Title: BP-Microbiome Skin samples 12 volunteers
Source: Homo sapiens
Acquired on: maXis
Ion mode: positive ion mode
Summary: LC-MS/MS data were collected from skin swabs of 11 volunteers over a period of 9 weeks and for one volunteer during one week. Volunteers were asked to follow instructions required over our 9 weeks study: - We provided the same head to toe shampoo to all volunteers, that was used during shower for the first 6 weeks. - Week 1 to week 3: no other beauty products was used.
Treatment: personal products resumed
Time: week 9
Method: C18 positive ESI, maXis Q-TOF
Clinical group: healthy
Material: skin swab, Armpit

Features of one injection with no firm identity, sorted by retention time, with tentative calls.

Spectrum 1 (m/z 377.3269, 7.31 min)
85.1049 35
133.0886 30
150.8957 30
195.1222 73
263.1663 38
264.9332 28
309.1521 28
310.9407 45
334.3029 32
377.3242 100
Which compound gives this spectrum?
Tentative composition C21H45O5+. This scan alone may not settle the call. Much of the strong signal is not assigned to this ion.

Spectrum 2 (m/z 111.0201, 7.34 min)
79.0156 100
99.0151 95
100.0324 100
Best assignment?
Tentative composition C2H8O3P+. This scan alone may not settle the call. Much of the strong signal is not assigned to this ion.

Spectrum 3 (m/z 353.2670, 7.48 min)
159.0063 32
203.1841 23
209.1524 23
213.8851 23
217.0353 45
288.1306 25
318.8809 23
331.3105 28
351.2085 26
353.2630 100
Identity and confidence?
The ion is C19H38NaO4+. This ion alone may not settle the call. Much of the strong signal is not assigned to this ion.

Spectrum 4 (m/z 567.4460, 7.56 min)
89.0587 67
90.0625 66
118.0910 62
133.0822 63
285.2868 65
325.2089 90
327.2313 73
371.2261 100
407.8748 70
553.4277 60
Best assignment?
Tentative composition C30H63O9+. This scan alone may not settle the call. Much of the strong signal is not assigned to this ion.

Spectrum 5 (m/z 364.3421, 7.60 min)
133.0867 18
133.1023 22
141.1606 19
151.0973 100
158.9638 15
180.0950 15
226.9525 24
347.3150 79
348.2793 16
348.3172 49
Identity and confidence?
Tentative composition C20H46NO4+. This scan alone may not settle the call.

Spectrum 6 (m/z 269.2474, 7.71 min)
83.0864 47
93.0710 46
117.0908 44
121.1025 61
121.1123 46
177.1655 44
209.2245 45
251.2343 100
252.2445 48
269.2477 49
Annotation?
Tentative composition C17H33O2+. Much of the strong signal is not assigned to this ion.

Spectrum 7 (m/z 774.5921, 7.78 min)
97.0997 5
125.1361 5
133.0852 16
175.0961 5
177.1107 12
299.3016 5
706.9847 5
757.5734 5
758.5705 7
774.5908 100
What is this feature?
Tentative composition C39H84NO13+.

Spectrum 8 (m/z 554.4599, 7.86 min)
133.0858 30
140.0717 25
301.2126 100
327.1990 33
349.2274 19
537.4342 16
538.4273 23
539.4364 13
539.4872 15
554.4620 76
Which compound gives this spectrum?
The ion is C29H64NO8+. This scan alone may not settle the call.

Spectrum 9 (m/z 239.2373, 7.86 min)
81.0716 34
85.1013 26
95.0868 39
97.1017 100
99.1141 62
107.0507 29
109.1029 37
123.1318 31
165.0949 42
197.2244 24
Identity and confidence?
Ion C16H31O+, likely [M+H]+ of C16H30O; structure open. Much of the strong signal is not assigned to this ion.

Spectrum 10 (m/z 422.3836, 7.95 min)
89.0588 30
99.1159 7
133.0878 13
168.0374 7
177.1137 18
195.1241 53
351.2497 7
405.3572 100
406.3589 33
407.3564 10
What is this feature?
[M+NH4]+ of C23H48O5; a weak lead is 2-[2-[2-(2-pentadecoxyethoxy)ethoxy]ethoxy]ethanol, CCCCCCCCCCCCCCCOCCOCCOCCOCCO or something close to it. Likely class: Organooxygen compounds.
Peaks: 99.1159: C7H15+ | 195.1241: C8H19O5+ | 405.3572: C23H49O5+ (loss of NH3)
Ranked candidates for C23H48O5 [M+NH4]+: 0.61 2-[2-[2-(2-pentadecoxyethoxy)ethoxy]ethoxy]ethanol, CCCCCCCCCCCCCCCOCCOCCOCCOCCO | 0.39 other

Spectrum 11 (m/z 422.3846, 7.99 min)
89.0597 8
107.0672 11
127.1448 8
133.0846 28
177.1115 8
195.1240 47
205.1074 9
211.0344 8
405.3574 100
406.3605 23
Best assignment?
Tentative composition C23H52NO5+.
Peaks: 195.1240: C8H19O5+ | 405.3574: C23H49O5+ (loss of NH3)
Ranked candidates for C23H48O5 [M+NH4]+: 0.38 2-[2-[2-(2-pentadecoxyethoxy)ethoxy]ethoxy]ethanol, CCCCCCCCCCCCCCCOCCOCCOCCOCCO | 0.62 other

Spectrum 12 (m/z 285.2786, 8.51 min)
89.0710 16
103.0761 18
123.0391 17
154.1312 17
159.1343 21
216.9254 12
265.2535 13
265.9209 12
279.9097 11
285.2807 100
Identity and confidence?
Tentative composition C18H37O2+. This scan alone may not settle the call.

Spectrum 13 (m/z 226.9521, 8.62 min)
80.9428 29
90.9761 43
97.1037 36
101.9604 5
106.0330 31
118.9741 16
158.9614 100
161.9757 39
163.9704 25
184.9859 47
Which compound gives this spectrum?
Reads as inorganic or metal-containing ion. This scan alone may not settle the call.

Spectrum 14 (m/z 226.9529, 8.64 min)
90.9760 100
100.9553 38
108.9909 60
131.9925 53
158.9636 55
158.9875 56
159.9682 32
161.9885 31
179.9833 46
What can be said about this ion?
Reads as inorganic or metal-containing ion. This scan alone may not settle the call.

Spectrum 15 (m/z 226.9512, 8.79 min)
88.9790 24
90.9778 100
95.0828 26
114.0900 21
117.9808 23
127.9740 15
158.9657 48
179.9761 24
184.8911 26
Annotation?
Reads as inorganic or metal-containing ion. This scan alone may not settle the call.

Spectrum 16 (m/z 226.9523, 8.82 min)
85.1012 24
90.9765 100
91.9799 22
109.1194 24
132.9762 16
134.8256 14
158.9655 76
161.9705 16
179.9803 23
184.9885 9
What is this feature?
Reads as inorganic or metal-containing ion.

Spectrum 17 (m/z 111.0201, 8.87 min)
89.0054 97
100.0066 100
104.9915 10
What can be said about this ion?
Tentative composition C2H8O3P+. This scan alone may not settle the call. Much of the strong signal is not assigned to this ion.

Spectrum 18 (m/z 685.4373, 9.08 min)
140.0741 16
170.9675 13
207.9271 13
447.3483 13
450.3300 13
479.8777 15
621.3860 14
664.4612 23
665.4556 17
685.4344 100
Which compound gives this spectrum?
Tentative composition C42H63NaO4P+. This ion alone may not settle the call. Much of the strong signal is not assigned to this ion.

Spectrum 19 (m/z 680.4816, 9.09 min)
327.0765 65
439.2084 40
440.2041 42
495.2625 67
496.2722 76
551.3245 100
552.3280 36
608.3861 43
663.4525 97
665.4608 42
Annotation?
Tentative composition C42H67NO4P+. This scan alone may not settle the call.

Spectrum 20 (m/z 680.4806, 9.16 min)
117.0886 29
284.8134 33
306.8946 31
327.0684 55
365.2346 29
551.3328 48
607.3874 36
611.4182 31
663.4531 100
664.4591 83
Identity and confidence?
Tentative composition C42H67NO4P+. This scan alone may not settle the call. Much of the strong signal is not assigned to this ion.

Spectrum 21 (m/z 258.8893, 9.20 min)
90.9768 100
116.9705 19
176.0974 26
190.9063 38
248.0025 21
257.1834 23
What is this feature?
Reads as inorganic or metal-containing ion.

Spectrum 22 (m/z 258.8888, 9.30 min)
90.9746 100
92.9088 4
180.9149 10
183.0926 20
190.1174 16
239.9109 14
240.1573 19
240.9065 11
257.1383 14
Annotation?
Reads as inorganic or metal-containing ion. This scan alone may not settle the call.

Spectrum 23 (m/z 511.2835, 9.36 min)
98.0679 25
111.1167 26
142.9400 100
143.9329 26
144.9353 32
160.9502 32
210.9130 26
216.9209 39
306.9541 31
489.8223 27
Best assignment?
Fragments with one fitting formula: 111.1167 C8H15+.

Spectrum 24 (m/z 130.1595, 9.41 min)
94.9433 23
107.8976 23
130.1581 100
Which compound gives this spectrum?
Tentative composition C8H20N+. This scan alone may not settle the call.

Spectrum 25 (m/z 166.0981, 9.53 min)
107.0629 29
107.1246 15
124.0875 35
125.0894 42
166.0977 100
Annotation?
The ion is C8H12N3O+. This scan alone may not settle the call.

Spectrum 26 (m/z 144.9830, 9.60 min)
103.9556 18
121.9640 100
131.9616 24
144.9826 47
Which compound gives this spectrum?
Reads as chromium adduct ion (CrC2H7NO3+).

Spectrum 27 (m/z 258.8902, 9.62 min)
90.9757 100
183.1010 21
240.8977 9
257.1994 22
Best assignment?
Reads as inorganic or metal-containing ion. This scan alone may not settle the call.

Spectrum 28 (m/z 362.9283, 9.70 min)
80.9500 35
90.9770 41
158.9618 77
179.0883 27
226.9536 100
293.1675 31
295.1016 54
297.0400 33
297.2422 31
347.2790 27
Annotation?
Reads as inorganic or metal-containing ion. This scan alone may not settle the call.

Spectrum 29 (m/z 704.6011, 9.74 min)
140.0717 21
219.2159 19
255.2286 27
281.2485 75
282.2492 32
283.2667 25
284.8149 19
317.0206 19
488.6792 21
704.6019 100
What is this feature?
Fragments with one fitting formula: 140.0717 C7H10NO2+.

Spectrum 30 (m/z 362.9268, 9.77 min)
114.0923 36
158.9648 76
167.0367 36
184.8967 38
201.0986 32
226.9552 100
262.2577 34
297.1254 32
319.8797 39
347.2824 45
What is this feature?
Reads as inorganic or metal-containing ion. This scan alone may not settle the call.

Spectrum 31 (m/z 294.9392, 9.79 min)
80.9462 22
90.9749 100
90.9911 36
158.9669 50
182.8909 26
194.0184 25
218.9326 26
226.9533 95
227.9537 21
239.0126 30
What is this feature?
Reads as inorganic or metal-containing ion. This scan alone may not settle the call.

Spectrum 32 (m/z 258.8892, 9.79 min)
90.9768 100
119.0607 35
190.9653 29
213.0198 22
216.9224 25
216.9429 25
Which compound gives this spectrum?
Tentative composition C7H3Cl4O2+. This scan alone may not settle the call. Much of the strong signal is not assigned to this ion.

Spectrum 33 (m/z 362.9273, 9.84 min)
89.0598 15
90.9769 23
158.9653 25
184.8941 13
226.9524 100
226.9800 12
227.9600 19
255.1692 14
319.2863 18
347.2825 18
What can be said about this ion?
Reads as inorganic or metal-containing ion. This scan alone may not settle the call.

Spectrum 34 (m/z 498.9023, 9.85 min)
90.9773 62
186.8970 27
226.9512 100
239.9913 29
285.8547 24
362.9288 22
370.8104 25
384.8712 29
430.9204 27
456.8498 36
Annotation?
Reads as inorganic or metal-containing ion. This scan alone may not settle the call.

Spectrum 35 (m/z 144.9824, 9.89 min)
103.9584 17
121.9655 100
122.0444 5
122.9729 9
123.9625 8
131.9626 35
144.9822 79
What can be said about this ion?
Tentative composition C5H2N2NaS+. This scan alone may not settle the call. Much of the strong signal is not assigned to this ion.

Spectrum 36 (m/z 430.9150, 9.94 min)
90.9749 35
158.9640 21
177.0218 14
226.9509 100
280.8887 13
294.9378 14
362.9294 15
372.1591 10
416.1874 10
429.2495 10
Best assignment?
Reads as inorganic or metal-containing ion.
